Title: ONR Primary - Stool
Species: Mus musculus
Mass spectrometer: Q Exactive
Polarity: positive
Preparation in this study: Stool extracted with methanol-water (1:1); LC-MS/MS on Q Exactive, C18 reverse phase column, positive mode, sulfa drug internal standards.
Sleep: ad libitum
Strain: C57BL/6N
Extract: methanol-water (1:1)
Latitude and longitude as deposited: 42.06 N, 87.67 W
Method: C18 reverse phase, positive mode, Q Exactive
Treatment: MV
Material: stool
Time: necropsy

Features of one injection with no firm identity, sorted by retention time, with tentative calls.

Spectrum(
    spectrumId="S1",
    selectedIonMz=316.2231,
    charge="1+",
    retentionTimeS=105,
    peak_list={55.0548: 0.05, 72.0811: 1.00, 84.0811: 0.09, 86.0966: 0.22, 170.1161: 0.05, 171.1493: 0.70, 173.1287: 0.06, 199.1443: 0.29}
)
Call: Assigned ions: 199.1443 C10H19N2O2+, 173.1287 C8H17N2O2+, 171.1493 C9H19N2O+, 86.0966 C5H12N+, 84.0811 C5H10N+, 72.0811 C4H10N+. [M+H]+ of C15H29N3O4; probably CC(C)C(N)C(=O)NC(C(=O)NC(C(=O)O)C(C)C)C(C)C or a near isomer. Likely class: Polypeptides.
Structure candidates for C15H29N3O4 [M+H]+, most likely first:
CC(C)C(N)C(=O)NC(C(=O)NC(C(=O)O)C(C)C)C(C)C (70%)
none of these (30%)

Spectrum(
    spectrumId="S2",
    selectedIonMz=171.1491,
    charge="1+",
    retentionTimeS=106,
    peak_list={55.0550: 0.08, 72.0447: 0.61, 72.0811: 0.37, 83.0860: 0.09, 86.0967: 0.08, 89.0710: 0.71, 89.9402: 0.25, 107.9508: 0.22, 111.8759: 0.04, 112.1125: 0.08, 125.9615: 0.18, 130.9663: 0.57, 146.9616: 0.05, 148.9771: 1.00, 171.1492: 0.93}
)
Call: Peaks explained: 89.0710 C3H9N2O+, 72.0447 C3H6NO+. Best ion formula, uncertain: C9H19N2O+.

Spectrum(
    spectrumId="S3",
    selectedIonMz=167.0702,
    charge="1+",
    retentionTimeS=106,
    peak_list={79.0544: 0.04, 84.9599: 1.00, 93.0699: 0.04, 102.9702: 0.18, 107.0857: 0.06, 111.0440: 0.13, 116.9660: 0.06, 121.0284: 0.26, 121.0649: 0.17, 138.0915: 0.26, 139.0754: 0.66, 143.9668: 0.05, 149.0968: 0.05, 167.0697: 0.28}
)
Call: Fragments: 139.0754 C8H11O2+, 121.0649 C8H9O+, 121.0284 C7H5O2+, 111.0440 C6H7O2+, 93.0699 C7H9+, 79.0544 C6H7+. Ion C9H11O3+, likely [M+H]+ of C9H10O3; structure open.

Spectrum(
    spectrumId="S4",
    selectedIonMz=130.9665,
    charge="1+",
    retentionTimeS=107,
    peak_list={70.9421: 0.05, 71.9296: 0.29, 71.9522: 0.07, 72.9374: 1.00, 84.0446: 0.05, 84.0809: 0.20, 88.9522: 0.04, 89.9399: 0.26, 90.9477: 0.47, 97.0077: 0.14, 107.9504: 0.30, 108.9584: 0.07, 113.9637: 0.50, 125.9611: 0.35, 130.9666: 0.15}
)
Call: Reads as inorganic or metal-containing ion.

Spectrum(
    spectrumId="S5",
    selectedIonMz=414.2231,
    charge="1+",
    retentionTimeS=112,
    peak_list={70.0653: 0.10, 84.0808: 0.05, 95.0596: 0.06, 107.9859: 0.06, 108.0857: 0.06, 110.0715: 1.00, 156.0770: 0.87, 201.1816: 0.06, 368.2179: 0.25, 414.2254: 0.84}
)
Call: Fragments: 368.2179 C18H30N3O5+, 156.0770 C6H10N3O2+, 110.0715 C5H8N3+. Ion C19H32N3O7+, likely [M+H]+ of C19H31N3O7; structure open. Likely class: Carboxylic acids and derivatives.

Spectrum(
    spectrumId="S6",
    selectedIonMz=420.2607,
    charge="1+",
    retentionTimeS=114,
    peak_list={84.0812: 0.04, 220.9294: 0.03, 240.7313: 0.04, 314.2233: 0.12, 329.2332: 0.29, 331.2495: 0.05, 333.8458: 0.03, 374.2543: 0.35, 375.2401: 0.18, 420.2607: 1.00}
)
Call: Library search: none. Formula: undetermined. Mass differences fit CH3NO to 375.2401, CH2O2 to 374.2543. Small ions: 84.0812 C5H10N+.

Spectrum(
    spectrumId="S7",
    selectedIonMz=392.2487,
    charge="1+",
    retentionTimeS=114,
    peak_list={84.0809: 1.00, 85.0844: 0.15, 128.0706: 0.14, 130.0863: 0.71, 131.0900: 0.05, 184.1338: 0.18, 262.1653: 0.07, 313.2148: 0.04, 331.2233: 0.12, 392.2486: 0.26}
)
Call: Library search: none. Formula: undetermined. Small ions: 130.0863 C6H12NO2+, 128.0706 C6H10NO2+, 84.0809 C5H10N+. Possible markers: 84.0809 (lysine or pipecolate immonium).

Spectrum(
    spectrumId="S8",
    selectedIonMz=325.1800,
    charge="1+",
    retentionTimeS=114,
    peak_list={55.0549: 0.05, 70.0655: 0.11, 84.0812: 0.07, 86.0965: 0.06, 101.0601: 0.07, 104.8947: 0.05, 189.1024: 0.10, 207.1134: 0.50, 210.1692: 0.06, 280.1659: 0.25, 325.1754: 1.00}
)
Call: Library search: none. Formula: undetermined. Small ions: 101.0601 C5H9O2+, 86.0965 C5H12N+, 84.0812 C5H10N+, 70.0655 C4H8N+, 55.0549 C4H7+. Possible markers: 70.0655 (proline immonium).

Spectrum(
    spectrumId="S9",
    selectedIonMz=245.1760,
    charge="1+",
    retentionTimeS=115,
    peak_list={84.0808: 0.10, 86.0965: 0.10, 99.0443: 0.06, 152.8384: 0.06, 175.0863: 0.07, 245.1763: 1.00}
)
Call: Assigned ions: 86.0965 C5H12N+, 84.0808 C5H10N+. Best ion formula, uncertain: C14H21N4+.

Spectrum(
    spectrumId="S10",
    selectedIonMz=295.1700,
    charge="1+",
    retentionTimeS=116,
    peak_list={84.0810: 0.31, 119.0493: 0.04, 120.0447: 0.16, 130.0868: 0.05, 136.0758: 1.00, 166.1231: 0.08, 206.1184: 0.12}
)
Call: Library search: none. Formula: undetermined. Small ions: 84.0810 C5H10N+. Possible markers: 84.0810 (lysine or pipecolate immonium).

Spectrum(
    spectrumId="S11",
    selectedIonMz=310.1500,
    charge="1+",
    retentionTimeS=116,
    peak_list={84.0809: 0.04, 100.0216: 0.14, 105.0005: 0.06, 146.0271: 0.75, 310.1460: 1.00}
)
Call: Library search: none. Candidate ion formulas, none certain: C13H28NO3S2+ (68% of fragment height). Small ions: 84.0809 C5H10N+.

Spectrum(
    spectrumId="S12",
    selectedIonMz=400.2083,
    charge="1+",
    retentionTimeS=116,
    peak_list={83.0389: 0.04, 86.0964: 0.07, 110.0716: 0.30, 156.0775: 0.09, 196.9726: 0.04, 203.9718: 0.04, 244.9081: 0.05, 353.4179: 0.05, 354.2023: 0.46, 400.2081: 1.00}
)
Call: Ion C18H30N3O7+, likely [M+H]+ of C18H29N3O7; structure open. This scan alone may not settle the call.
Structure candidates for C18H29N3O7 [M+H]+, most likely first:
O=C(CCCCCCCC(=O)OCC(O)CO)NC(Cc1cnc[nH]1)C(=O)O (in silico) (9%)
CCC(CO)(CO)COC(=O)CCCCC(=O)NC(Cc1cnc[nH]1)C(=O)O (in silico) (3%)
none of these (88%)

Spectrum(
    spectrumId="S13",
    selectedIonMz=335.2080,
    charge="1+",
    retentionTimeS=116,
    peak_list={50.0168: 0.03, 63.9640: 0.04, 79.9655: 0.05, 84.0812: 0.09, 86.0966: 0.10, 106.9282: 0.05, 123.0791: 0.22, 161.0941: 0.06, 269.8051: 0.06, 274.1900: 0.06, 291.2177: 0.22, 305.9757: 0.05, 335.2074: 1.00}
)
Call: Ion C17H27N4O3+, likely [M+H]+ of C17H26N4O3; structure open. This scan alone may not settle the call.

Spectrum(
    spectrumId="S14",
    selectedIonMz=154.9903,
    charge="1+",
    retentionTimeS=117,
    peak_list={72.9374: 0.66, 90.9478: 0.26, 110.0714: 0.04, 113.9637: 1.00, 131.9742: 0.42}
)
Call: Reads as inorganic or metal-containing ion.

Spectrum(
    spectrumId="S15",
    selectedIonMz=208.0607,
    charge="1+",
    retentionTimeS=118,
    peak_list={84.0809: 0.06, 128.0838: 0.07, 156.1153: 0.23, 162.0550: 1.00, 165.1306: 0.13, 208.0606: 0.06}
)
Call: Ion C10H10NO4+, likely [M+H]+ of C10H9NO4; structure open.
Structure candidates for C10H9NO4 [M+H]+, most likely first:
2-(6-hydroxy-2-oxo-1,3-dihydroindol-3-yl)acetic acid, O=C(O)CC1C(=O)Nc2cc(O)ccc21 (5%)
2-(5,6-dihydroxy-1H-indol-3-yl)acetic acid, O=C(O)Cc1c[nH]c2cc(O)c(O)cc12 (4%)
JS-1, O=C(O)C1Cc2cc(O)c(O)cc2C=N1 (3%)
none of these (88%)

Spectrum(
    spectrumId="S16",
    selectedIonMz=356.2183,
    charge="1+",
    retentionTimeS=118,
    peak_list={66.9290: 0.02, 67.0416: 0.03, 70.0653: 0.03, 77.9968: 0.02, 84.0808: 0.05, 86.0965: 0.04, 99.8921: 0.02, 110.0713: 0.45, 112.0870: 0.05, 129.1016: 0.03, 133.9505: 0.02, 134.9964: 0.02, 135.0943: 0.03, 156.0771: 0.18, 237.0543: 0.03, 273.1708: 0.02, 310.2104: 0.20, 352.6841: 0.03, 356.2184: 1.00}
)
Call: Ion C17H30N3O5+, likely [M+H]+ of C17H29N3O5; structure open. Likely class: Carboxylic acids and derivatives.

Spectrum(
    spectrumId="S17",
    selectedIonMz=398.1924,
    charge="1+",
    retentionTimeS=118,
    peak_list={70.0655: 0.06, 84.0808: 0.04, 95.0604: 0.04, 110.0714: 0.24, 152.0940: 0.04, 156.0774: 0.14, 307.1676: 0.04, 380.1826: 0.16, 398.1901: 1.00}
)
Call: Ion C18H28N3O7+, likely [M+H]+ of C18H27N3O7; structure open. This scan alone may not settle the call.

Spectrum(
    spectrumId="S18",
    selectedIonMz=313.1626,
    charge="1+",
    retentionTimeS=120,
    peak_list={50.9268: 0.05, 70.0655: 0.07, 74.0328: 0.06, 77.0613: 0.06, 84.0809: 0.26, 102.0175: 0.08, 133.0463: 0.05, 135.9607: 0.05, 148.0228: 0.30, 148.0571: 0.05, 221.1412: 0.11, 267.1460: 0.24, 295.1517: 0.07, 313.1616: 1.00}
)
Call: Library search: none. Formula: undetermined. Mass differences fit H2O to 295.1517. Small ions: 84.0809 C5H10N+, 70.0655 C4H8N+. Possible markers: 84.0809 (lysine or pipecolate immonium), 70.0655 (proline immonium).

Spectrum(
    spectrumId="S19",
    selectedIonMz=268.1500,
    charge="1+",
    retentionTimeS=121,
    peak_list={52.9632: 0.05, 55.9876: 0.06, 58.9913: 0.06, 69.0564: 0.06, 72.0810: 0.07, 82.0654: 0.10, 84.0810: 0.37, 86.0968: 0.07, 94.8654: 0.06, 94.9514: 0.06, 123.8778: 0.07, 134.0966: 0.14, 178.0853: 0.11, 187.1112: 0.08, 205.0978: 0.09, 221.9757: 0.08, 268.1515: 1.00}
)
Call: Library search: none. Formula: undetermined. Small ions: 134.0966 C9H12N+, 86.0968 C5H12N+, 84.0810 C5H10N+, 82.0654 C5H8N+, 72.0810 C4H10N+. Possible markers: 86.0968 (leucine or isoleucine immonium), 84.0810 (lysine or pipecolate immonium).
